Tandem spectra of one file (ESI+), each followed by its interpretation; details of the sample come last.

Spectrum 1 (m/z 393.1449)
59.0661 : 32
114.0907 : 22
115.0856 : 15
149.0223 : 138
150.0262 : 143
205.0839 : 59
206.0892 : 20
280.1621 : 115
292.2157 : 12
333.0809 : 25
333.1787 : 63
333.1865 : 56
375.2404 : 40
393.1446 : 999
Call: Tentative composition C22H26KO4+. This ion alone may not settle the call. Retention time: 1.5 min.

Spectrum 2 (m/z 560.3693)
170.1309 : 20
383.3121 : 17 [C21H44NaO4+]
397.3640 : 32
413.2602 : 18
483.8932 : 19
499.3203 : 114
500.2815 : 39
517.3259 : 424 [C25H51NaO7P+ (loss of C2H5N)]
518.5580 : 20
542.3605 : 20 [C27H54NNaO6P+ (loss of H2O)]
543.3035 : 25
543.3680 : 103
558.5654 : 15
560.3715 : 999 [C27H56NNaO7P+ (precursor)]
Call: A weak lead: LPE 22:0, C27H56NO7P, [M+Na]+. Estimated probability 0.60. Retention time: 4.4 min.

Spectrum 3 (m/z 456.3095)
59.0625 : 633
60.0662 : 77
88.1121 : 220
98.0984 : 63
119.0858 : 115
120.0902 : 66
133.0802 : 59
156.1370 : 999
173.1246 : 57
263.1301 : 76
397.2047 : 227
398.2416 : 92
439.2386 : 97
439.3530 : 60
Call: Low-mass fragments fit 119.0858 C9H11+, 88.1121 C5H14N+. Retention time: 1.2 min.

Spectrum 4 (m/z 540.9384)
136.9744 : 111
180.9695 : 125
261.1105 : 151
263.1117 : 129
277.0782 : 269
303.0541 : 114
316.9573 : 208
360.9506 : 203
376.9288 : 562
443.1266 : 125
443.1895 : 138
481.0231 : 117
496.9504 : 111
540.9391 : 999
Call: Likely inorganic or metal-containing ion. Estimated probability 0.65. Retention time: 0.5 min.

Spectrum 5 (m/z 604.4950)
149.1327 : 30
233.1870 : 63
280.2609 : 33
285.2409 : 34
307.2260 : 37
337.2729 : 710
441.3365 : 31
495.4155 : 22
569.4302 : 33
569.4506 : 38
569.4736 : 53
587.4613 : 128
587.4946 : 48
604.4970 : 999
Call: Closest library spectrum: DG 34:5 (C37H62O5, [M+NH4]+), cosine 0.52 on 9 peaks; too weak to name it. Retention time: 6.6 min.

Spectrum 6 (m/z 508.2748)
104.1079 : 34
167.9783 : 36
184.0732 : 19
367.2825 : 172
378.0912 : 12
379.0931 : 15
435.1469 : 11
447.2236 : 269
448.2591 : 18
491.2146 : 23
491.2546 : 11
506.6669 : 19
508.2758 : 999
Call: Low-mass fragments fit 104.1079 C5H14NO+. Formula candidates: C23H42NO11+ (score 0.38, explains 60%). Retention time: 2.3 min.

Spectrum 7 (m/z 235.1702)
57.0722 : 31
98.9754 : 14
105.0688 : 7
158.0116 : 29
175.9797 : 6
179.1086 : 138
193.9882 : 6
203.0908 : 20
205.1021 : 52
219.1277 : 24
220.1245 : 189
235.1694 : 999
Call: The ion is C15H23O2+. A better scan would help confirm this. Retention time: 2.5 min.

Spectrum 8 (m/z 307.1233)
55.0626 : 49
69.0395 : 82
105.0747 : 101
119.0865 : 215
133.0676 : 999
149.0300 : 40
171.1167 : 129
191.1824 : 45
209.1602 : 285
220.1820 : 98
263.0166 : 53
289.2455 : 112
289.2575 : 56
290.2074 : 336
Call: Low-mass fragments fit 119.0865 C9H11+. Retention time: 2.2 min.

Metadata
Organism: Mus musculus
Study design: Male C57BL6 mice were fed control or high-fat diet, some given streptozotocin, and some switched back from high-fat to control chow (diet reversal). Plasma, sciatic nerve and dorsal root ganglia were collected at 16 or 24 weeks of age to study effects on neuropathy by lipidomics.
Treatment: high-fat diet
Time: 24 weeks of age
Strain: C57BL/6
Material: sciatic nerve
Dataset: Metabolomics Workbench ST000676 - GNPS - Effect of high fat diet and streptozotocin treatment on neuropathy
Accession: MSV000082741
